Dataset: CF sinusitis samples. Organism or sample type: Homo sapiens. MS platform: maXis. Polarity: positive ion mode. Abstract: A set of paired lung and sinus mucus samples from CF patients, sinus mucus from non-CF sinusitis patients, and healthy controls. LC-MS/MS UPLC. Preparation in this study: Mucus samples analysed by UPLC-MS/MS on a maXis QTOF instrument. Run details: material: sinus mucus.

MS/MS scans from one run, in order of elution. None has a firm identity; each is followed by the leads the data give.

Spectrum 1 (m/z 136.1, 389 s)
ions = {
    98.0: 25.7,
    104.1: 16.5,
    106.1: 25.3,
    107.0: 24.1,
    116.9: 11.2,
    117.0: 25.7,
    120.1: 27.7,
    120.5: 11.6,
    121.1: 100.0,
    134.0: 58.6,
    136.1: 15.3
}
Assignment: Tentative composition C9H14N+. A better scan would help confirm this.

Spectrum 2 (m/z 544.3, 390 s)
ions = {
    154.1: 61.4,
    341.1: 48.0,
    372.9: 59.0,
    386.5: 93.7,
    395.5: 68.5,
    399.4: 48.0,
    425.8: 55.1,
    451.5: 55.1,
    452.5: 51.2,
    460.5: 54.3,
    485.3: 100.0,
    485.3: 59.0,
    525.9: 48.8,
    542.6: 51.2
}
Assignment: Ion formula C26H52NNaO7P+; adduct and structure open. A better scan would help confirm this.

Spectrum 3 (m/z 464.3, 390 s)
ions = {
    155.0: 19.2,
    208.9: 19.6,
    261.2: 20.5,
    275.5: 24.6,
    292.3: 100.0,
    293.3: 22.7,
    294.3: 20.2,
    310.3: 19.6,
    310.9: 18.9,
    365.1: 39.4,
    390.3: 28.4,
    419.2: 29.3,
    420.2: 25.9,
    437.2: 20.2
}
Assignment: Tentative composition C23H47NO6P+. A better scan would help confirm this.

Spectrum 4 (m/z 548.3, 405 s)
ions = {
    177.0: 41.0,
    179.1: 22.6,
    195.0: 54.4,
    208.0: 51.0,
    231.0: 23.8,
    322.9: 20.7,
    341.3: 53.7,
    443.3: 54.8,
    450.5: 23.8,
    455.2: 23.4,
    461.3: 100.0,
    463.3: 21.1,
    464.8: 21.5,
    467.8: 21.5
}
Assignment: Ion formula C24H48NNaO9P+; adduct and structure open. A better scan would help confirm this.

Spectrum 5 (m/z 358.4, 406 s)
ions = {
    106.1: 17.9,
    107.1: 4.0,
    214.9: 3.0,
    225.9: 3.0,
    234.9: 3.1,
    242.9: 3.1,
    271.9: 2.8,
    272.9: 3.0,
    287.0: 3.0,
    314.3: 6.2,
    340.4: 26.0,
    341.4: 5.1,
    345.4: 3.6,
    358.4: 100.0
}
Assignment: Ion formula C22H48NO2+; adduct and structure open. A better scan would help confirm this.

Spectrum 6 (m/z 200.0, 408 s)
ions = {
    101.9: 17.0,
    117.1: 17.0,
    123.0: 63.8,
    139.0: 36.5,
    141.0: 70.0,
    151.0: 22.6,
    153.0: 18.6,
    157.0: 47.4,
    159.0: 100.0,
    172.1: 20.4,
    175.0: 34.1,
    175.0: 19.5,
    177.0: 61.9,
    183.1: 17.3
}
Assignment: Tentative composition C4H11NO2PS2+. A better scan would help confirm this.

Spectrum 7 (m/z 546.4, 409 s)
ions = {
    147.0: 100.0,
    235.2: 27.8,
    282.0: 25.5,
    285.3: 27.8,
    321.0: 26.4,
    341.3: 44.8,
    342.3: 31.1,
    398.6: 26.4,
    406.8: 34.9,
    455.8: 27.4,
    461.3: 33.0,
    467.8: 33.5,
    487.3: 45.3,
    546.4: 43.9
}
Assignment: Ion formula C26H54NNaO7P+; adduct and structure open. A better scan would help confirm this.

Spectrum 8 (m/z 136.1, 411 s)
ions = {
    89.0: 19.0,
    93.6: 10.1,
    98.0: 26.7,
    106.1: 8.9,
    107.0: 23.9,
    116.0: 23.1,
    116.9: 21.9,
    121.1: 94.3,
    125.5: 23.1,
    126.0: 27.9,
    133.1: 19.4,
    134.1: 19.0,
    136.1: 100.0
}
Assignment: Tentative composition C9H14N+. A better scan would help confirm this.

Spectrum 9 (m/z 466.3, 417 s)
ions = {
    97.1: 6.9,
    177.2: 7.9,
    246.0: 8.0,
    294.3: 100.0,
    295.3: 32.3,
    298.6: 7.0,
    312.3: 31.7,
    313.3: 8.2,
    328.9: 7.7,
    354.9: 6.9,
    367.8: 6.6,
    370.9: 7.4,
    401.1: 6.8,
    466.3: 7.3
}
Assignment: Tentatively the lipid LPE O-18:1 (C23H48NO6P, [M+H]+). A better scan would help confirm this.

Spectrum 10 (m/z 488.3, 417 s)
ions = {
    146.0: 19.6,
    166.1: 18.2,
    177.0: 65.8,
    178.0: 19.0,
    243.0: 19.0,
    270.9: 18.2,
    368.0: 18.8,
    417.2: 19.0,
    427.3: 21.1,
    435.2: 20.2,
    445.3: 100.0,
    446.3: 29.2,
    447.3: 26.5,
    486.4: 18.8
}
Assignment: Tentative composition C23H48NNaO6P+. A better scan would help confirm this.

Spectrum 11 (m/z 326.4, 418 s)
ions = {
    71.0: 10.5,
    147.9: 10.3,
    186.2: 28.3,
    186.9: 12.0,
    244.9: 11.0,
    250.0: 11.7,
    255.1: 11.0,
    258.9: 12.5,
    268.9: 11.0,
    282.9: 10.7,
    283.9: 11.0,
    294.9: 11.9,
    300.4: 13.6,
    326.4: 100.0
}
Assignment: Tentative composition C22H48N+. A better scan would help confirm this.

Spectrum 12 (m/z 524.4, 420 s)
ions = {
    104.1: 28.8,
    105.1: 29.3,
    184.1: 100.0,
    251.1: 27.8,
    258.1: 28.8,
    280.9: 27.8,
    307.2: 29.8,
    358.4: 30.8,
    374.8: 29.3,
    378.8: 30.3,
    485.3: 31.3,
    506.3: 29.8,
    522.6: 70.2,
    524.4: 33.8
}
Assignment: Ion formula C26H55NO7P+; adduct and structure open. A better scan would help confirm this.

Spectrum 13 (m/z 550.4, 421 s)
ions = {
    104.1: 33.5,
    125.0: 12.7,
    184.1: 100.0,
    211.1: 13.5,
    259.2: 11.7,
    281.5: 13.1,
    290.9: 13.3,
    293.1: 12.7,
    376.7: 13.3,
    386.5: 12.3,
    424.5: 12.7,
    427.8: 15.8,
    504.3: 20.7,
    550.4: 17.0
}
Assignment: Ion formula C28H57NO7P+; adduct and structure open. A better scan would help confirm this.

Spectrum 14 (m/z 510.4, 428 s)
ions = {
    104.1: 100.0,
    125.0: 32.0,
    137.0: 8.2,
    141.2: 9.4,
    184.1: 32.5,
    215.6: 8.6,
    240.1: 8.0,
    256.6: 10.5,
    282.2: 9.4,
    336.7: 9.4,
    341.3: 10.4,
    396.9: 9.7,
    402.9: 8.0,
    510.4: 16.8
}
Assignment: Tentatively the lipid LPC O-18:0 (C26H56NO6P, [M+H]+). A better scan would help confirm this.

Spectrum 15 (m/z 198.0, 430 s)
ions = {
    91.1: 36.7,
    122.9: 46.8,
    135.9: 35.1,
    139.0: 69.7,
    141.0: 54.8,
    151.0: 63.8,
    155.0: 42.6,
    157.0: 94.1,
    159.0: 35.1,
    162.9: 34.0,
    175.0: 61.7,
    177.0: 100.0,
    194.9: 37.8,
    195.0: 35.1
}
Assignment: Reads as inorganic or metal-containing ion. A better scan would help confirm this.
